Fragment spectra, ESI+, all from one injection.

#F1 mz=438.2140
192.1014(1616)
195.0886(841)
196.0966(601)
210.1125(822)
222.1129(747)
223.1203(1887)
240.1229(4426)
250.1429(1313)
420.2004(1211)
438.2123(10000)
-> No confident formula. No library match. RT 43 s.

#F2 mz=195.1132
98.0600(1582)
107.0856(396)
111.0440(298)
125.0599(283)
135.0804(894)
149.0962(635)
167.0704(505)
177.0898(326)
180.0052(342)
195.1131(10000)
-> Best ion formula, uncertain: C10H15N2O2+. The call may need more than this one scan. Confidence 0.75. RT 47 s.
Peak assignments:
  195.1131 precursor
  135.0804 C9H11O+ loss of CH4N2O
  125.0599 C7H9O2+ loss of C3H6N2
  111.0440 C6H7O2+ loss of C4H8N2
  107.0856 C8H11+ loss of C2H4N2O2
  98.0600 C5H8NO+ loss of C5H7NO

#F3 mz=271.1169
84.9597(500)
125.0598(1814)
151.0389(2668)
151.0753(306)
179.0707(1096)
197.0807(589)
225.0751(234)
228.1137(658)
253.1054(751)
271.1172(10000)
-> Neutral losses: H2O to 253.1054, C6H10O4 to 125.0598. Ranked ion formulas (unconfirmed): C13H19O6+, score 0.81. Top candidate: [M+H]+ of C13H18O6. Assuming C13H19O6+: fragments: 225.0751 C11H13O5+, 197.0807 C10H13O4+, 179.0707 C10H11O3+, 151.0753 C9H11O2+, 151.0389 C8H7O3+, 125.0598 C7H9O2+. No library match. RT 102 s.

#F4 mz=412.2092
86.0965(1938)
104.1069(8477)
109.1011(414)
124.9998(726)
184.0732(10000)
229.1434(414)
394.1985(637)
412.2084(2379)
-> Tentatively the lipid LPC 9:1;O (C17H34NO8P, [M+H]+). Confidence 0.75. RT 158 s.
Peak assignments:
  412.2084 precursor
  394.1985 C17H33NO7P+ loss of H2O
  229.1434 C12H21O4+
  184.0732 C5H15NO4P+
  124.9998 C2H6O4P+
  109.1011 C8H13+
  104.1069 C5H14NO+
  86.0965 C5H12N+

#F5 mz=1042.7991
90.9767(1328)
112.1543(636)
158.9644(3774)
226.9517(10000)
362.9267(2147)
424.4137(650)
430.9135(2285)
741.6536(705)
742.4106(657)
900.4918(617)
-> Probably not a sample metabolite as such: salt cluster ion, C15H11O26F6Na14+. Confidence 0.90. RT 583 s.

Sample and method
Source given for the study: Homo sapiens
Acquired on: Q Exactive
Preparation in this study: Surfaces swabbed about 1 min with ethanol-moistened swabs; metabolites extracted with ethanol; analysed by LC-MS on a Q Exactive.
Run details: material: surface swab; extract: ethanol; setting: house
Dataset: Homechem LCMS data
